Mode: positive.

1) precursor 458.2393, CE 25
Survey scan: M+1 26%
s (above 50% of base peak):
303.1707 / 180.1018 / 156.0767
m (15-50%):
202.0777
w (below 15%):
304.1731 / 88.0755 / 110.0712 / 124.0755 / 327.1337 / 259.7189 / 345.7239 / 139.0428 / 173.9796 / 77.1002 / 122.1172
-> Tentative formulas, best first: C23H32N5O5+ (76% of fragment height). If right, neutral C23H31N5O5, [M+H]+. Under C23H32N5O5+: peaks explained: 327.1337 C18H19N2O4+, 303.1707 C17H23N2O3+, 180.1018 C10H14NO2+, 156.0767 C6H10N3O2+, 124.0755 C7H10NO+, 110.0712 C5H8N3+, 88.0755 C4H10NO+. Elutes at 11.6 min.

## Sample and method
Source: Homo sapiens
Mass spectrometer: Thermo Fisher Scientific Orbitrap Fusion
Material: infant stool
Extract: methanol
Clinical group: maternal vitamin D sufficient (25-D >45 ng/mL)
Run details: chromatography: Reversed phase; Phenomenex Luna C18 (100 mm x 1 mm, 3-micron, 100 angstrom Pore); sample source: Infant Stool MS Ionization
Title: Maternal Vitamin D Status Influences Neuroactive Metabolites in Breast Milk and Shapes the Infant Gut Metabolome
